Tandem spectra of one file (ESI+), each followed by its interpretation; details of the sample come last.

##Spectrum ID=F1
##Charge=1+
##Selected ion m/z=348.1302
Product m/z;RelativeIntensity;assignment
84.0453;15;
86.0970;198;C5H12N+
99.0452;16;
116.0718;28;
118.0876;31;
120.0811;174;C8H10N+
148.0606;51;C5H10NO4+
166.0861;177;C9H12NO2+ (C6H6N4O3 lost)
167.1086;25;
173.1284;160;
176.0819;132;C9H10N3O+ (C6H8N2O4 lost)
188.0819;111;C10H10N3O+ (C5H8N2O4 lost)
201.1236;113;
203.0958;94;
214.0610;125;C11H8N3O2+ (C4H10N2O3 lost)
216.0883;349;C10H10N5O+ (C5H8O4 lost)
217.0921;48;
231.0934;35;
259.0829;94;C12H11N4O3+ (C3H7NO2 lost)
277.0936;77;C12H13N4O4+ (C3H5NO lost)
303.1084;506;C14H15N4O4+ (CH3NO lost)
304.1105;78;
348.1300;999;C15H18N5O5+ precursor
$$$$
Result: Tentatively Kinetin Riboside, OCC1OC(n2cnc3c(NCc4ccco4)ncnc32)C(O)C1O (C15H17N5O5, [M+H]+). Estimated probability 0.53. Retention time: 34 s.
Ranked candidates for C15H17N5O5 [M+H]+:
Kinetin Riboside, OCC1OC(n2cnc3c(NCc4ccco4)ncnc32)C(O)C1O (0.53)
other (0.47)

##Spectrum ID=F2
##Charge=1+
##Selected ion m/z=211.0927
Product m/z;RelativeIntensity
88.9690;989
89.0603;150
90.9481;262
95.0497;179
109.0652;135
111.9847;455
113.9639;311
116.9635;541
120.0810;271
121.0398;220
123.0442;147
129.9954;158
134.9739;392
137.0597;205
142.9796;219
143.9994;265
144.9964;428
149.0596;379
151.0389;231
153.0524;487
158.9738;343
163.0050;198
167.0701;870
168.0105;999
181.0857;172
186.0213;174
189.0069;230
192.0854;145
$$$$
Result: By mass alone: 89.0603 C4H9O2+. No confident formula. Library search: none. Retention time: 34 s.

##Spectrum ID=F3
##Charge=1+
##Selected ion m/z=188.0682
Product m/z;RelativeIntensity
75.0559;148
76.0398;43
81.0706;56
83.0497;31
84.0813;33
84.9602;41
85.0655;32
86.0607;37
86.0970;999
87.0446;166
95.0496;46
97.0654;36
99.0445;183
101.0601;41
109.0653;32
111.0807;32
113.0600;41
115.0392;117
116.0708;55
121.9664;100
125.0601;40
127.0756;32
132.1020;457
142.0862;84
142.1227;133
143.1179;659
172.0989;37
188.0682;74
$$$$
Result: Tentative composition C9H11NNaO2+. Another ion of the same compound would help confirm this. Much of the strong signal is not assigned to this ion. Retention time: 34 s.

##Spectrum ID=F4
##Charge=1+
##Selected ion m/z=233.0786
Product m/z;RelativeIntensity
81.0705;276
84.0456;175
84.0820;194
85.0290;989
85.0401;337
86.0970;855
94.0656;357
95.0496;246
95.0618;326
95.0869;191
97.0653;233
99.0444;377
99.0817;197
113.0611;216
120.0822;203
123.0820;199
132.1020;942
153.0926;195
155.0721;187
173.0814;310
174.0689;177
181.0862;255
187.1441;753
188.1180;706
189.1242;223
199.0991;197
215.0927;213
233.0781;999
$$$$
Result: By mass alone: 99.0444 C5H7O2+, 97.0653 C6H9O+, 95.0496 C6H7O+, 94.0656 C6H8N+, 86.0970 C5H12N+, 85.0401 C3H5N2O+, 85.0290 C4H5O2+, 81.0705 C6H9+. No confident formula. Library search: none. Retention time: 35 s.

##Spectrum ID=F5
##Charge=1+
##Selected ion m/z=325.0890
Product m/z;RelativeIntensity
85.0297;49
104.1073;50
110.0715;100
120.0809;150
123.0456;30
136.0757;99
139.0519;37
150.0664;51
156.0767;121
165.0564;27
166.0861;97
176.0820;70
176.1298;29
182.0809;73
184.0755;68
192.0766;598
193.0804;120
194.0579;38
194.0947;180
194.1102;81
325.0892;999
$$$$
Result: By mass alone: 156.0767 C6H10N3O2+, 136.0757 C8H10NO+, 120.0809 C8H10N+, 110.0715 C5H8N3+, 104.1073 C5H14NO+. No confident formula. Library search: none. Retention time: 35 s.

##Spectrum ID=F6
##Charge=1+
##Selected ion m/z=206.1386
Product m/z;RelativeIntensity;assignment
76.0763;505;C3H10NO+ (C6H10O3 lost)
85.0652;39;
95.0496;44;C6H7O+ (C3H13NO3 lost)
102.0553;157;C4H8NO2+ (*C(=O)NCCCO)
103.0756;30;
120.0810;999;C8H10N+ (CH10O4 lost)
121.0844;51;
131.0491;36;
146.0711;39;
166.0862;288;
170.1176;102;C9H16NO2+ (2 H2O lost)
171.0649;32;
188.1280;220;C9H18NO3+ (H2O lost)
206.1382;429;C9H20NO4+ precursor
$$$$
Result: Likely Dexpanthenol, CC(C)(CO)C(O)C(=O)NCCCO (C9H19NO4, [M+H]+). Estimated probability 0.74. Retention time: 35 s.
Ranked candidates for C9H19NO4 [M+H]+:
Dexpanthenol, CC(C)(CO)C(O)C(=O)NCCCO (0.74)
other (0.26)

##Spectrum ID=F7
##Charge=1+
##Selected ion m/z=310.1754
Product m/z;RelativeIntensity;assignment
84.0449;301;C4H6NO+
91.0556;71;
95.0608;96;C5H7N2+
120.0810;635;C8H10N+ (C7H14N2O4 lost)
123.0443;173;C7H7O2+ (C8H17N3O2 lost)
130.0498;139;C5H8NO3+ (C10H16N2O lost)
136.0757;813;C8H10NO+ (C7H14N2O3 lost)
139.0502;95;C6H7N2O2+ (C9H17NO2 lost)
147.0441;101;C9H7O2+ (C6H17N3O2 lost)
165.0545;841;C9H9O3+ (C6H15N3O lost)
166.0608;84;
166.0861;295;C9H12NO2+ (C6H12N2O2 lost)
180.0881;678;
182.0811;812;C9H12NO3+ (C6H12N2O lost)
183.0868;70;
202.0862;137;C12H12NO2+ (C3H12N2O2 lost)
219.1493;92;C13H19N2O+ (C2H5NO3 lost)
237.1597;213;C13H21N2O2+ (C2H3NO2 lost)
246.1604;90;C14H20N3O+ (CH2O2 + H2O lost)
247.1118;69;
248.0916;99;
264.1277;79;
264.1703;471;C14H22N3O2+ (CH2O2 lost)
265.1750;94;
292.1183;118;
293.1141;180;
294.1019;93;
310.1757;999;C15H24N3O4+ precursor
$$$$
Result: Likely formula C15H23N3O4 ([M+H]+, ion C15H24N3O4+). Estimated probability 0.77. Retention time: 36 s.
Ranked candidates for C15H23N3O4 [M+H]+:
H-Lys-Tyr-OH, NCCCCC(N)C(=O)NC(Cc1ccc(O)cc1)C(=O)O (0.14)
tyrosyllysine, NCCCCC(NC(=O)C(N)Cc1ccc(O)cc1)C(=O)O (0.03)
other (0.83)

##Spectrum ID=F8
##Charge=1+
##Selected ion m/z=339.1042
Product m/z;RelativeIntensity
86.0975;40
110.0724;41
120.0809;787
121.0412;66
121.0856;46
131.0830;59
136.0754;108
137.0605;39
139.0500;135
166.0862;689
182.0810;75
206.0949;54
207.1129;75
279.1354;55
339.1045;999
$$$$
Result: By mass alone: 139.0500 C6H7N2O2+, 120.0809 C8H10N+. No confident formula. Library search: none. Retention time: 37 s.

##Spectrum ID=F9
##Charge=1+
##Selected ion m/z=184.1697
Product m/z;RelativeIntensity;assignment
84.0814;37;
95.0496;45;C6H7O+ (C5H15N lost)
97.0652;31;
99.0445;40;
102.0917;999;C5H12NO+ (C6H10 lost)
103.0949;61;
113.0600;32;
113.9640;44;
117.9799;43;
121.0650;39;
125.0598;56;
125.1075;43;
126.0914;174;C7H12NO+ (C4H10 lost)
139.0754;32;
141.0545;81;
153.0545;36;
184.1695;197;C11H22NO+ precursor
$$$$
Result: Likely formula C11H21NO ([M+H]+, ion C11H22NO+). Estimated probability 0.74. Retention time: 37 s.

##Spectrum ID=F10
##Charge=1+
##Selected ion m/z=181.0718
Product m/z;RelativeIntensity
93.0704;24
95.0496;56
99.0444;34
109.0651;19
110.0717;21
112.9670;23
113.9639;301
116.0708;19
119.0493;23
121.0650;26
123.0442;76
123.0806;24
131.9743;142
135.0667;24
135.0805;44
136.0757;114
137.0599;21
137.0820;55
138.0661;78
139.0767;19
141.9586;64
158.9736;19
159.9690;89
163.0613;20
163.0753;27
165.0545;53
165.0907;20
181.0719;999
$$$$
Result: Tentative composition C7H9N4O2+. Retention time: 38 s.

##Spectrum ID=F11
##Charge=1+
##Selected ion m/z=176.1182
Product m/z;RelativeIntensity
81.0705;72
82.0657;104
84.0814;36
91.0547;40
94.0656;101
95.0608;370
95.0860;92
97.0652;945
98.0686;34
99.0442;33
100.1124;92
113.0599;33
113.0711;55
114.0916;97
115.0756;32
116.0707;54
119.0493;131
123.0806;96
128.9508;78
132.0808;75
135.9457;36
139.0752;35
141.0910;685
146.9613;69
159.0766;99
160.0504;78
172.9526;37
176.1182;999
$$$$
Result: Composition C10H14N3+; not identified further. A better scan would help confirm this. Much of the strong signal is not assigned to this ion. Retention time: 38 s.

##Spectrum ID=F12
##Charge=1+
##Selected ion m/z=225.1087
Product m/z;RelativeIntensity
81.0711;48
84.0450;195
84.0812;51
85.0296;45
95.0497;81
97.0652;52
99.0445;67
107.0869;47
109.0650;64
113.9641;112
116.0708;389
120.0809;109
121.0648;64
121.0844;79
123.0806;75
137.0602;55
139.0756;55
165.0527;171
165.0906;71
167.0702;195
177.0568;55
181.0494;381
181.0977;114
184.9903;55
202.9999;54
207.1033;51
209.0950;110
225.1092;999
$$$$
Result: By mass alone: 116.0708 C5H10NO2+, 99.0445 C5H7O2+, 97.0652 C6H9O+. No confident formula. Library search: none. Retention time: 40 s.

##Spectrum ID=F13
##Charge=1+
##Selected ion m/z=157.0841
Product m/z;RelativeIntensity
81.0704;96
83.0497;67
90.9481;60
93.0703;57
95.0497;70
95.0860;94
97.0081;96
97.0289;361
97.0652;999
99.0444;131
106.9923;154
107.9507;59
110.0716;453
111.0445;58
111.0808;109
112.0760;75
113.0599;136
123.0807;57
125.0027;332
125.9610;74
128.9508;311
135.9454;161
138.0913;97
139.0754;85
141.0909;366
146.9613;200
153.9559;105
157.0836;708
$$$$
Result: Tentative composition C6H14NaO3+. The call may need more than this one scan. Retention time: 40 s.

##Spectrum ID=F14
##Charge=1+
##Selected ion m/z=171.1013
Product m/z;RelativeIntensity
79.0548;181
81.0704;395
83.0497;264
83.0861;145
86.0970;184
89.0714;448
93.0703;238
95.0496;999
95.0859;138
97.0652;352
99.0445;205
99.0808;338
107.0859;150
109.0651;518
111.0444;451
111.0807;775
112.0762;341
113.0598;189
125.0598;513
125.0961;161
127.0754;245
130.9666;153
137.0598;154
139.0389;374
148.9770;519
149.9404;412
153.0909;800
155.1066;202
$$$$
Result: Neutral losses: H2O to 153.0909, C2H6O to 125.0598, C2H4O2 to 111.0807, CH2O2 + H2O to 107.0859. By mass alone: 127.0754 C7H11O2+, 125.0598 C7H9O2+, 113.0598 C6H9O2+, 112.0762 C6H10NO+, 111.0807 C7H11O+, 111.0444 C6H7O2+, 109.0651 C7H9O+, 107.0859 C8H11+, 99.0808 C6H11O+, 99.0445 C5H7O2+, 97.0652 C6H9O+, 95.0859 C7H11+, 95.0496 C6H7O+, 93.0703 C7H9+, 83.0861 C6H11+, 83.0497 C5H7O+, 81.0704 C6H9+, 79.0548 C6H7+. No confident formula. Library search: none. Retention time: 40 s.

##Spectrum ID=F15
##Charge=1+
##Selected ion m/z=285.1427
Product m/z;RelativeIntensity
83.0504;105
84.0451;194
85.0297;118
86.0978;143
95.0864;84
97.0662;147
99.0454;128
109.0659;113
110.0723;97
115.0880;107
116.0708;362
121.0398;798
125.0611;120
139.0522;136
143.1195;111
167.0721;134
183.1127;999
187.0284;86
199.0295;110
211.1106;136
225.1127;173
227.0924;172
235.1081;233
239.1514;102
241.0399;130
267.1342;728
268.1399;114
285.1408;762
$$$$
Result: By mass alone: 116.0708 C5H10NO2+, 84.0451 C4H6NO+. No confident formula. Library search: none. Retention time: 41 s.

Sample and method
Organism or sample type: Homo sapiens
Instrument: Q Exactive
Preparation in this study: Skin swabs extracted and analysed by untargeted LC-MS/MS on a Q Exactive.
Material: skin swab
Data set: MS Person Group 2
